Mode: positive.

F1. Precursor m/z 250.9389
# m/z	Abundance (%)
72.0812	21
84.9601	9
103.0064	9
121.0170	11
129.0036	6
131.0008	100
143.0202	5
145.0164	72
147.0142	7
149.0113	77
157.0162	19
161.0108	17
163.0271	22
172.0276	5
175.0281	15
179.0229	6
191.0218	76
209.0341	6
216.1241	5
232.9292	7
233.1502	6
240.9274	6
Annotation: Tentative composition C4H5NaO7PS+. A better scan would help confirm this. Some main peaks are unassigned, so the spectrum may be mixed. RT = 13 s

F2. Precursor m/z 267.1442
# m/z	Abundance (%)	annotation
69.0338	7	C4H5O+
73.0287	87	C3H5O2+
89.0599	100	C4H9O2+
99.0443	9	C5H7O2+
109.0651	6	C7H9O+
123.0540	5
123.0806	10	C8H11O+
133.0860	42	C6H13O3+
135.0802	6	C9H11O+
141.0921	6	C8H13O2+
153.0557	6	C8H9O3+
173.0962	5
185.0812	11	C9H13O4+ (loss of C2H10O3)
189.0911	6
191.1076	10
209.1177	22
231.1385	8
239.1494	11	C10H23O6+ (loss of CO)
249.1227	5
Annotation: Likely formula C11H22O7 ([M+H]+, ion C11H23O7+). RT = 118 s.
Possible structures for C11H22O7 [M+H]+ (probability): 18% O=COCCOCCOCCOCCOCCO (in silico); 82% other

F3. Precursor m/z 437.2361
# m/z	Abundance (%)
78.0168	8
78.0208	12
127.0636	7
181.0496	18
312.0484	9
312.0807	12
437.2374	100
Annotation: Ion formula C18H38NaO10+; adduct and structure open. Another ion of the same compound would help confirm this. RT = 147 s

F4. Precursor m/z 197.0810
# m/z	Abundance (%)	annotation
81.0704	18	C6H9+
91.0547	23	C7H7+
93.0701	50	C7H9+
95.0496	23	C6H7O+
95.0855	26	C7H11+
105.0703	27	C8H9+ (loss of C2H4O4)
107.0856	27	C8H11+ (loss of C2H2O4)
109.0650	51	C7H9O+ (loss of C3H4O3)
109.1013	31	C8H13+ (loss of C2O4)
111.0807	35	C7H11O+ (loss of C3H2O3)
119.0861	19	C9H11+ (loss of CH2O4)
123.0804	38	C8H11O+ (loss of C2H2O3)
133.1013	100
137.0600	65	C8H9O2+ (loss of C2H4O2)
137.0962	64
151.0394	66	C8H7O3+ (loss of C2H6O)
151.0757	28	C9H11O2+ (loss of CH2O2)
151.1118	52
161.0967	36
179.0706	26	C10H11O3+ (loss of H2O)
179.1069	54
197.0815	18	C10H13O4+ (precursor)
Annotation: Likely formula C10H12O4 ([M+H]+, ion C10H13O4+). RT = 153 s

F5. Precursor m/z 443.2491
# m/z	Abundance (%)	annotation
50.0526	1
73.0288	100	C3H5O2+
73.0652	2
83.0116	2
87.0443	6	C4H7O2+
89.0599	87	C4H9O2+
117.0549	2
128.0988	2
133.0861	43	C6H13O3+
177.1125	6	C8H17O4+
188.9409	2
247.0514	2
368.1654	2
Annotation: Likely formula C19H38O11 ([M+H]+, ion C19H39O11+). RT = 162 s.
Possible structures for C19H38O11 [M+H]+ (probability): 17% O=COCCOCCOCCOCCOCCOCCOCCOCCOCCO (in silico); 5% O=C(O)CCOCCOCCOCCOCCOCCOCCOCCOCCO; 78% other

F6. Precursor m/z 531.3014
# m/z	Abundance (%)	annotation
73.0288	100	C3H5O2+
87.0442	9	C4H7O2+
89.0599	56	C4H9O2+
91.9921	3
133.0862	30	C6H13O3+
177.1122	4
209.1577	3
263.0152	3
465.3279	4
517.7431	4
Annotation: Tentative composition C23H47O13+. RT = 172 s.
Possible structures for C23H46O13 [M+H]+ (probability): 11% O=C(O)CCOCCOCCOCCOCCOCCOCCOCCOCCOCCOCCO; 7% O=COCCOCCOCCOCCOCCOCCOCCOCCOCCOCCOCCO (in silico); 6% COC(=O)COCCOCCOCCOCCOCCOCCOCCOCCOCCOCCO; 76% other

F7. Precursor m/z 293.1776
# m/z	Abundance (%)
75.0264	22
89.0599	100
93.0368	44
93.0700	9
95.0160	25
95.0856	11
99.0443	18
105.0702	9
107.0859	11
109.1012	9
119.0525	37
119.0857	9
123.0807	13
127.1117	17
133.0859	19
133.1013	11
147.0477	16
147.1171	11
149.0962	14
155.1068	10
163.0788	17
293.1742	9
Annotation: Candidate ion formulas, none certain: C14H29O4S+ (100% of fragment height). Top candidate: [M+H]+ of C14H28O4S. Assuming C14H29O4S+: fragments: 163.0788 C7H15O2S+, 155.1068 C9H15O2+, 149.0962 C10H13O+, 147.1171 C11H15+, 147.0477 C6H11O2S+, 133.1013 C10H13+, 127.1117 C8H15O+, 123.0807 C8H11O+, 119.0857 C9H11+, 119.0525 C5H11OS+, 109.1012 C8H13+, 107.0859 C8H11+, 105.0702 C8H9+, 99.0443 C5H7O2+, 95.0856 C7H11+, 95.0160 C2H7O2S+, 93.0700 C7H9+, 93.0368 C3H9OS+, 75.0264 C3H7S+. RT = 181 s

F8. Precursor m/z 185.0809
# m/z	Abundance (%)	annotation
79.0545	2
81.0701	3
85.0651	5	C5H9O+
93.0700	5	C7H9+ (loss of C2H4O4)
95.0855	3
97.0648	3
107.0856	6	C8H11+ (loss of CH2O4)
109.0651	5	C7H9O+ (loss of C2H4O3)
110.0363	5
111.0443	3
111.0804	5	C7H11O+ (loss of C2H2O3)
121.1014	5
125.0598	43	C7H9O2+ (loss of C2H4O2)
125.0955	4
139.0390	4
139.0752	7	C8H11O2+ (loss of CH2O2)
149.0970	4
153.0548	100	C8H9O3+ (loss of CH4O)
154.0626	26	C8H10O3+•
167.1069	6
170.0573	5
185.0810	33	C9H13O4+ (precursor)
Annotation: [M+H]+ of C9H12O4; probably 3,4,5-Trimethoxyphenol, COc1cc(O)cc(OC)c1OC or a near isomer. RT = 187 s.
Possible structures for C9H12O4 [M+H]+ (probability): 25% 3,4,5-Trimethoxyphenol, COc1cc(O)cc(OC)c1OC; 6% 2,3,5-trimethoxyphenol, COc1cc(O)c(OC)c(OC)c1; 6% 2,4,5-trimethoxyphenol, COc1cc(OC)c(OC)cc1O; 5% 2,4,6-Trimethoxyphenol, COc1cc(OC)c(O)c(OC)c1; 58% other

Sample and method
Organism: Homo sapiens
Acquired on: Q Exactive
Material: skin swab
Project: Pharm vs Control Skin study
